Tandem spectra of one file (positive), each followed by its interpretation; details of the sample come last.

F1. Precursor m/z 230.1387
135.9389 → 3.8
152.1068 → 9.6 <C9H14NO+ loss of C2H6O3>
161.1478 → 3.9
170.1172 → 100.0 <C9H16NO2+ loss of C2H4O2>
188.1168 → 11.4
212.1270 → 12.3 <C11H18NO3+ loss of H2O>
Annotation: Ion C11H20NO4+, likely [M+H]+ of C11H19NO4; structure open. Confidence 0.78. Elutes at 1492 s.

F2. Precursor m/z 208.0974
84.9602 → 5.8
120.0808 → 100.0 <C8H10N+ loss of C3H4O3>
135.0678 → 5.9
136.0753 → 17.8 <C8H10NO+ loss of C3H4O2>
138.0906 → 6.0 <C8H12NO+ loss of C3H2O2>
148.0751 → 7.8 <C9H10NO+ loss of C2H4O2>
162.0902 → 17.3 <C10H12NO+ loss of CH2O2>
165.0785 → 4.7
166.0857 → 30.3 <C9H12NO2+ loss of C2H2O>
190.1223 → 14.6
208.0981 → 4.7 <C11H14NO3+ (precursor)>
Annotation: Likely N-acetylphenylalanine, CC(=O)NC(Cc1ccccc1)C(=O)O or a close isomer (C11H13NO3, [M+H]+). Likely class: Carboxylic acids and derivatives. Confidence 0.74. Elutes at 1502 s.
Candidates for C11H13NO3 [M+H]+, with the chance of each: 0.45 N-acetylphenylalanine, CC(=O)NC(Cc1ccccc1)C(=O)O; 0.55 something else

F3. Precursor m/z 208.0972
84.9602 → 6.1
99.1122 → 3.5
120.0807 → 100.0 <C8H10N+ loss of C3H4O3>
135.0684 → 3.9
136.0756 → 17.2 <C8H10NO+ loss of C3H4O2>
138.0914 → 4.9 <C8H12NO+ loss of C3H2O2>
148.0744 → 6.7 <C9H10NO+ loss of C2H4O2>
162.0909 → 14.9 <C10H12NO+ loss of CH2O2>
166.0857 → 33.2 <C9H12NO2+ loss of C2H2O>
190.1226 → 10.2
208.0958 → 4.4 <C11H14NO3+ (precursor)>
Annotation: Likely N-acetylphenylalanine, CC(=O)NC(Cc1ccccc1)C(=O)O or a close isomer (C11H13NO3, [M+H]+). Likely class: Carboxylic acids and derivatives. Confidence 0.74. Elutes at 1498 s.
Candidates for C11H13NO3 [M+H]+, with the chance of each: 0.46 N-acetylphenylalanine, CC(=O)NC(Cc1ccccc1)C(=O)O; 0.54 something else

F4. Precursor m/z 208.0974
84.9601 → 4.1
120.0808 → 100.0 <C8H10N+ loss of C3H4O3>
134.0611 → 3.4
135.0675 → 6.0
136.0753 → 9.1 <C8H10NO+ loss of C3H4O2>
138.0908 → 4.4 <C8H12NO+ loss of C3H2O2>
144.1884 → 3.5
148.0753 → 6.0 <C9H10NO+ loss of C2H4O2>
162.0908 → 15.1 <C10H12NO+ loss of CH2O2>
166.0860 → 33.3 <C9H12NO2+ loss of C2H2O>
190.1216 → 13.6
208.0958 → 3.5 <C11H14NO3+ (precursor)>
Annotation: Likely N-acetylphenylalanine, CC(=O)NC(Cc1ccccc1)C(=O)O or a close isomer (C11H13NO3, [M+H]+). Likely class: Carboxylic acids and derivatives. Confidence 0.74. Elutes at 1495 s.
Candidates for C11H13NO3 [M+H]+, with the chance of each: 0.46 N-acetylphenylalanine, CC(=O)NC(Cc1ccccc1)C(=O)O; 0.54 something else

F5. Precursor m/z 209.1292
64.0646 → 3.9
95.0865 → 5.4 <C7H11+ loss of C4H6N2O2>
120.0811 → 6.1 <C8H10N+ loss of C3H7NO2>
121.0845 → 13.9
125.0709 → 57.6 <C6H9N2O+ loss of C5H8O>
149.1337 → 4.9
153.0663 → 17.8 <C7H9N2O2+ loss of C4H8>
163.1238 → 4.9 <C10H15N2+ loss of CH2O2>
172.9848 → 5.0
177.0294 → 14.0
209.1279 → 100.0 <C11H17N2O2+ (precursor)>
Annotation: Best ion formula, uncertain: C11H17N2O2+. Confidence 0.54. Elutes at 1499 s.

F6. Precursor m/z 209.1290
62.9964 → 5.0
67.0241 → 4.4
81.0712 → 5.5 <C6H9+ loss of C5H8N2O2>
91.8832 → 5.0
120.0806 → 9.7 <C8H10N+ loss of C3H7NO2>
121.0842 → 9.6
125.0707 → 53.4 <C6H9N2O+ loss of C5H8O>
136.0749 → 7.9 <C8H10NO+ loss of C3H7NO>
153.0657 → 12.5 <C7H9N2O2+ loss of C4H8>
177.0283 → 23.9
209.1283 → 100.0 <C11H17N2O2+ (precursor)>
Annotation: Best ion formula, uncertain: C11H17N2O2+. Confidence 0.54. Elutes at 1501 s.

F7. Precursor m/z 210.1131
96.0448 → 19.7 <C5H6NO+ loss of C6H10O2>
110.0239 → 26.1 <C5H4NO2+ loss of C6H12O>
136.0755 → 11.4 <C8H10NO+ loss of C3H6O2>
138.0913 → 8.5 <C8H12NO+ loss of C3H4O2>
151.0755 → 30.1 <C9H11O2+ loss of C2H5NO>
164.0698 → 6.5 <C9H10NO2+ loss of C2H6O>
164.1067 → 100.0 <C10H14NO+ loss of CH2O2>
174.0911 → 16.0 <C11H12NO+ loss of 2 H2O>
192.1014 → 22.2 <C11H14NO2+ loss of H2O>
192.1377 → 68.3
210.1118 → 17.1 <C11H16NO3+ (precursor)>
Annotation: Tentatively p-Lactophenetide, CCOc1ccc(NC(=O)C(C)O)cc1 (C11H15NO3, [M+H]+). Confidence 0.65. Elutes at 1493 s.
Candidates for C11H15NO3 [M+H]+, with the chance of each: 0.65 p-Lactophenetide, CCOc1ccc(NC(=O)C(C)O)cc1; 0.35 something else

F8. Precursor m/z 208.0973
84.9601 → 6.6
120.0808 → 100.0 <C8H10N+ loss of C3H4O3>
135.0674 → 4.0
136.0753 → 17.5 <C8H10NO+ loss of C3H4O2>
138.0915 → 5.8 <C8H12NO+ loss of C3H2O2>
162.0907 → 14.3 <C10H12NO+ loss of CH2O2>
166.0857 → 29.2 <C9H12NO2+ loss of C2H2O>
190.1221 → 10.0
Annotation: Likely N-acetylphenylalanine, CC(=O)NC(Cc1ccccc1)C(=O)O or a close isomer (C11H13NO3, [M+H]+). Likely class: Carboxylic acids and derivatives. Confidence 0.75. Elutes at 1496 s.
Candidates for C11H13NO3 [M+H]+, with the chance of each: 0.46 N-acetylphenylalanine, CC(=O)NC(Cc1ccccc1)C(=O)O; 0.54 something else

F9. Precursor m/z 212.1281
70.0658 → 49.8 <C4H8N+ loss of C7H10O3>
71.0691 → 32.1
74.9863 → 7.3
86.0969 → 74.7 <C5H12N+ loss of C6H6O3>
87.1002 → 70.9
97.0647 → 8.9 <C6H9O+ loss of C5H9NO2>
98.0606 → 23.2 <C5H8NO+ loss of C6H10O2>
115.0944 → 9.5
123.0492 → 8.9
124.1121 → 9.9 <C8H14N+ loss of C3H4O3>
128.1075 → 9.1 <C7H14NO+ loss of C4H4O2>
152.1066 → 20.1 <C9H14NO+ loss of C2H4O2>
170.1172 → 100.0 <C9H16NO2+ loss of C2H2O>
171.1128 → 21.9
184.1512 → 40.4
194.0270 → 9.5
Annotation: Best ion formula, uncertain: C11H18NO3+. Confidence 0.64. Elutes at 1494 s.

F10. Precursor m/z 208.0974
84.9604 → 7.2
120.0808 → 100.0 <C8H10N+ loss of C3H4O3>
134.0598 → 3.7
136.0755 → 13.6 <C8H10NO+ loss of C3H4O2>
138.0911 → 6.2 <C8H12NO+ loss of C3H2O2>
148.0752 → 3.5
162.0912 → 16.5 <C10H12NO+ loss of CH2O2>
166.0860 → 32.2 <C9H12NO2+ loss of C2H2O>
184.0975 → 3.1
190.1215 → 18.8
208.0973 → 5.4 <C11H14NO3+ (precursor)>
Annotation: Likely N-acetylphenylalanine, CC(=O)NC(Cc1ccccc1)C(=O)O or a close isomer (C11H13NO3, [M+H]+). Likely class: Carboxylic acids and derivatives. Confidence 0.75. Elutes at 1500 s.
Candidates for C11H13NO3 [M+H]+, with the chance of each: 0.46 N-acetylphenylalanine, CC(=O)NC(Cc1ccccc1)C(=O)O; 0.54 something else

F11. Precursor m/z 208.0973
84.9598 → 3.7
120.0808 → 100.0 <C8H10N+ loss of C3H4O3>
136.0756 → 18.9 <C8H10NO+ loss of C3H4O2>
138.0909 → 4.8 <C8H12NO+ loss of C3H2O2>
148.0755 → 6.1 <C9H10NO+ loss of C2H4O2>
162.0910 → 19.2 <C10H12NO+ loss of CH2O2>
166.0858 → 34.5 <C9H12NO2+ loss of C2H2O>
190.1217 → 14.4
208.0980 → 4.2 <C11H14NO3+ (precursor)>
Annotation: Likely N-acetylphenylalanine, CC(=O)NC(Cc1ccccc1)C(=O)O or a close isomer (C11H13NO3, [M+H]+). Likely class: Carboxylic acids and derivatives. Confidence 0.74. Elutes at 1493 s.
Candidates for C11H13NO3 [M+H]+, with the chance of each: 0.46 N-acetylphenylalanine, CC(=O)NC(Cc1ccccc1)C(=O)O; 0.54 something else

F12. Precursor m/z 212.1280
52.0573 → 4.9
70.0658 → 44.5 <C4H8N+ loss of C7H10O3>
71.0691 → 21.6
86.0968 → 69.6 <C5H12N+ loss of C6H6O3>
87.1003 → 38.1
98.0602 → 18.5 <C5H8NO+ loss of C6H10O2>
109.8480 → 6.9
139.1310 → 7.8
142.1216 → 7.2 <C8H16NO+ loss of C3H2O2>
152.1068 → 22.6 <C9H14NO+ loss of C2H4O2>
153.0900 → 8.6 <C9H13O2+ loss of C2H5NO>
156.1577 → 8.7
170.1170 → 100.0 <C9H16NO2+ loss of C2H2O>
171.1125 → 18.1
184.1522 → 23.5
Annotation: Best ion formula, uncertain: C11H18NO3+. Confidence 0.64. Elutes at 1492 s.

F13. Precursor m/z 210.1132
96.0450 → 9.0 <C5H6NO+ loss of C6H10O2>
110.0241 → 20.9 <C5H4NO2+ loss of C6H12O>
136.0757 → 12.4 <C8H10NO+ loss of C3H6O2>
151.0753 → 38.5 <C9H11O2+ loss of C2H5NO>
164.1066 → 71.9 <C10H14NO+ loss of CH2O2>
169.0974 → 14.9
174.0913 → 15.4 <C11H12NO+ loss of 2 H2O>
192.1020 → 20.5 <C11H14NO2+ loss of H2O>
192.1378 → 100.0
207.2507 → 7.4
210.1134 → 14.7 <C11H16NO3+ (precursor)>
Annotation: Ion C11H16NO3+, likely [M+H]+ of C11H15NO3; structure open. Confidence 0.77. Elutes at 1495 s.

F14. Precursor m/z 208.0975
78.9458 → 3.2
84.9602 → 5.5
102.9705 → 3.1
110.9528 → 3.2
120.0807 → 100.0 <C8H10N+ loss of C3H4O3>
136.0758 → 16.4 <C8H10NO+ loss of C3H4O2>
138.0908 → 5.4 <C8H12NO+ loss of C3H2O2>
143.9966 → 3.7
148.0747 → 5.2 <C9H10NO+ loss of C2H4O2>
162.0909 → 19.5 <C10H12NO+ loss of CH2O2>
164.1053 → 3.7
166.0859 → 37.5 <C9H12NO2+ loss of C2H2O>
190.1223 → 18.2
Annotation: Likely N-acetylphenylalanine, CC(=O)NC(Cc1ccccc1)C(=O)O or a close isomer (C11H13NO3, [M+H]+). Likely class: Carboxylic acids and derivatives. Confidence 0.74. Elutes at 1499 s.
Candidates for C11H13NO3 [M+H]+, with the chance of each: 0.45 N-acetylphenylalanine, CC(=O)NC(Cc1ccccc1)C(=O)O; 0.55 something else

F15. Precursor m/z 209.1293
70.0659 → 5.2 <C4H8N+ loss of C7H9NO2>
85.0652 → 5.1 <C5H9O+ loss of C6H8N2O>
86.8924 → 3.3
102.9793 → 3.5
120.0802 → 6.1 <C8H10N+ loss of C3H7NO2>
121.0843 → 9.0
125.0708 → 54.8 <C6H9N2O+ loss of C5H8O>
135.0546 → 3.6 <C7H7N2O+ loss of C4H10O>
153.0656 → 15.3 <C7H9N2O2+ loss of C4H8>
167.0903 → 4.3
177.0290 → 20.7
209.1279 → 100.0 <C11H17N2O2+ (precursor)>
Annotation: Best ion formula, uncertain: C11H17N2O2+. Confidence 0.54. Elutes at 1503 s.

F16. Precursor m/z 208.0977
84.9601 → 7.2
120.0808 → 100.0 <C8H10N+ loss of C3H4O3>
135.0676 → 4.8
136.0757 → 20.2 <C8H10NO+ loss of C3H4O2>
138.0910 → 8.9 <C8H12NO+ loss of C3H2O2>
162.0905 → 17.4 <C10H12NO+ loss of CH2O2>
164.1064 → 3.6
166.0861 → 35.8 <C9H12NO2+ loss of C2H2O>
190.1220 → 14.6
194.2224 → 3.1
Annotation: Likely N-acetylphenylalanine, CC(=O)NC(Cc1ccccc1)C(=O)O or a close isomer (C11H13NO3, [M+H]+). Likely class: Carboxylic acids and derivatives. Confidence 0.74. Elutes at 1503 s.
Candidates for C11H13NO3 [M+H]+, with the chance of each: 0.46 N-acetylphenylalanine, CC(=O)NC(Cc1ccccc1)C(=O)O; 0.54 something else

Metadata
Source: Streptomyces coelicolor
Instrument: Diones UltiMate 3000
Study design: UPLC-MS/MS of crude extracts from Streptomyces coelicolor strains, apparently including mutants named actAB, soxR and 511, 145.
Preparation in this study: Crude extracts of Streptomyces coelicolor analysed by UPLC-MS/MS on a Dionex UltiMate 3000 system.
Title: Streptomyces data August 2019
